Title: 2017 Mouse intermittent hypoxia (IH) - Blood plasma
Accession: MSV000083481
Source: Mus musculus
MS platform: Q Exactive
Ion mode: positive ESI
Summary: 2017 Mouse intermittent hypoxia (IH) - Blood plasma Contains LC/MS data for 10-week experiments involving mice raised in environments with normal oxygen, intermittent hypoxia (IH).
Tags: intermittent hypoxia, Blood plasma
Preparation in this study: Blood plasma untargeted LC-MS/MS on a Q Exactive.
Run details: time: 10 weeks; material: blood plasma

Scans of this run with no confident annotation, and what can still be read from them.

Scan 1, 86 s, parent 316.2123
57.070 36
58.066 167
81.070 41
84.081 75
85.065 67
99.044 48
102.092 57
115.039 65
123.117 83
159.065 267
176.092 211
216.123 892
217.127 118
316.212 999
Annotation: Tentatively COC(=O)CCC(=O)OCCN1C(C)(C)CC(O)CC1(C)C (C16H29NO5, [M+H]+). Estimated probability 0.64.
Ranked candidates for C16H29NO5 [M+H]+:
COC(=O)CCC(=O)OCCN1C(C)(C)CC(O)CC1(C)C (0.64)
C=C(CC(=O)OC)OOCCN1C(C)(C)CC(O)CC1(C)C (0.06)
COC(=O)CCC(=O)OCCN1C(C)(C)CCC(O)C1(C)C (0.03)
other (0.27)

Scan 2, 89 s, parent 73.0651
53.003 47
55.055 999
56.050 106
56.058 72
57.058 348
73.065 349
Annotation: C4H9O+; most likely C4H8O as [M+H]+. No structure assigned. A better scan would help confirm this. Estimated probability 0.92.
Ranked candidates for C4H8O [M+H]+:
2-methylpropanal, CC(C)C=O (0.35)
Butanone, CCC(C)=O (0.10)
other (0.55)

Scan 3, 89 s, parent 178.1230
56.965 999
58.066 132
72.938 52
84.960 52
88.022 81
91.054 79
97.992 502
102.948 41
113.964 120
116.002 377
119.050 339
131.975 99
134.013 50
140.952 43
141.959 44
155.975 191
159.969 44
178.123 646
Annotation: Ion formula probably C11H16NO+. The call may need more than this one scan. Much of the strong signal is not assigned to this ion.

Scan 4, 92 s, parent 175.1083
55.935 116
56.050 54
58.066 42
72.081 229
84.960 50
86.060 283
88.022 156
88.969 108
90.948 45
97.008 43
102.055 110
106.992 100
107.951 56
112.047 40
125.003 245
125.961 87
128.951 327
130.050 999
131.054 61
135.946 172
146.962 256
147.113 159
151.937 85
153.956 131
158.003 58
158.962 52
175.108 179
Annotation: C7H15N2O3+; most likely C7H14N2O3 as [M+H]+. No structure assigned. A better scan would help confirm this. Estimated probability 0.83.

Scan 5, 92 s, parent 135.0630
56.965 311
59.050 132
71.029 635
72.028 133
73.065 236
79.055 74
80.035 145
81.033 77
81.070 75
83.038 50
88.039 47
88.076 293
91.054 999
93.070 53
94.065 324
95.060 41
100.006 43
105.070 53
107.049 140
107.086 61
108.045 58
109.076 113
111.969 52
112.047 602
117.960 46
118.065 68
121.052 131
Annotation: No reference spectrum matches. No confident formula.

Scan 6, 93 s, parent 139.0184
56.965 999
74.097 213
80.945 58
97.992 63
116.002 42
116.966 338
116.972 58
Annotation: Reads as inorganic or metal-containing ion. Estimated probability 0.80.

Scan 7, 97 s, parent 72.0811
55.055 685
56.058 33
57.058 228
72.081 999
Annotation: C4H10N+; most likely C4H9N as [M+H]+. No structure assigned. Estimated probability 0.92.
Ranked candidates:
Pyrrolidine, C1CCNC1 as [M+H]+ (0.33)
1-amino-2-methylpropan-2-ol, CC(C)(O)CN as [M+H-H2O]+ (0.05)
other (0.62)

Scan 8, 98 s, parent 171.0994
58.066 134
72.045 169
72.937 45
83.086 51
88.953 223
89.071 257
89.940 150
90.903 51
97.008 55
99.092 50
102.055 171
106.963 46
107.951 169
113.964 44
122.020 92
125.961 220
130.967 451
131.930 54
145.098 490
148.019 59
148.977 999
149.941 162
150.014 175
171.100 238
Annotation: Ion formula probably C7H16NaO3+. This ion alone may not settle the call. Much of the strong signal is not assigned to this ion.

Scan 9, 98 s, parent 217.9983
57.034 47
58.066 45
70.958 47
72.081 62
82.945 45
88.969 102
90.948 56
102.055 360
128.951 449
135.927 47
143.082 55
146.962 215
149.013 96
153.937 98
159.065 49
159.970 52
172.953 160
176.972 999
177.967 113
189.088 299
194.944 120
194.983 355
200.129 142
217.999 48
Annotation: Probably not a sample metabolite as such: iron adduct ion, FeC5H10N2O4+. Estimated probability 0.89.

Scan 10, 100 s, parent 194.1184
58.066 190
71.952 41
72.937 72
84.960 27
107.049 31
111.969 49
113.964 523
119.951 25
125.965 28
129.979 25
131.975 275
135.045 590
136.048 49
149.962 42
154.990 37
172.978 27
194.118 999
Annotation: C11H16NO2+; most likely C11H15NO2 as [M+H]+. No structure assigned.

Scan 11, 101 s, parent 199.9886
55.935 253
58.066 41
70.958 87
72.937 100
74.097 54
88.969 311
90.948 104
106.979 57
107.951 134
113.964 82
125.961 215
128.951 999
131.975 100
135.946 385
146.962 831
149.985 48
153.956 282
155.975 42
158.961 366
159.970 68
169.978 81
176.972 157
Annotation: Reads as inorganic or metal-containing ion. Estimated probability 0.80.

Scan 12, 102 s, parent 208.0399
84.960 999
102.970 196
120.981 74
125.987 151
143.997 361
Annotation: Probably not a sample metabolite as such: calcium adduct ion, CaC7H10N3O2+. Estimated probability 0.80.

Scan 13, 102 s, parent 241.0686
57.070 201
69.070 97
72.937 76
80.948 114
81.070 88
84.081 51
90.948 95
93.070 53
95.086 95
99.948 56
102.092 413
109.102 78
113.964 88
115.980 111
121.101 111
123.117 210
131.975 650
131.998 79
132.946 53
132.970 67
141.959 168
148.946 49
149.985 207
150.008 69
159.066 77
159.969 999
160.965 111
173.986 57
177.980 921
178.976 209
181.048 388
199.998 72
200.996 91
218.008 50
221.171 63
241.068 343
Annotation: Composition C9H14NaO6+; not identified further. Much of the strong signal is not assigned to this ion.

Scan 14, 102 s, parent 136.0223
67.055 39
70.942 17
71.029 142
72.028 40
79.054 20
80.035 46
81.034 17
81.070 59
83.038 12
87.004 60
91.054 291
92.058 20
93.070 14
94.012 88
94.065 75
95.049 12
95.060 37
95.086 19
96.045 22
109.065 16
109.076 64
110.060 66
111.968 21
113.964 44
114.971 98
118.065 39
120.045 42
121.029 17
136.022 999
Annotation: Ion formula probably C7H6NS+. The call may need more than this one scan.

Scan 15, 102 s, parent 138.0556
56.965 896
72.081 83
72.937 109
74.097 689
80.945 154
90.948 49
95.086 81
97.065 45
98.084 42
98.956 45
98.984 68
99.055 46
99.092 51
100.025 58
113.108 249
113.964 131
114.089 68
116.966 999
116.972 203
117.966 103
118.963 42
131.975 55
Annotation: Ion formula probably C7H8NO2+. The call may need more than this one scan. Much of the strong signal is not assigned to this ion.

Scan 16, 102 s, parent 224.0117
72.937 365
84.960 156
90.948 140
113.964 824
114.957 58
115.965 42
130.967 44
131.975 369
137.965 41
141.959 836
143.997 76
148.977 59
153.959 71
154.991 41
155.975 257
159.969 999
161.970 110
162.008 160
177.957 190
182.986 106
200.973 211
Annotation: Reads as inorganic or metal-containing ion. Estimated probability 0.80.
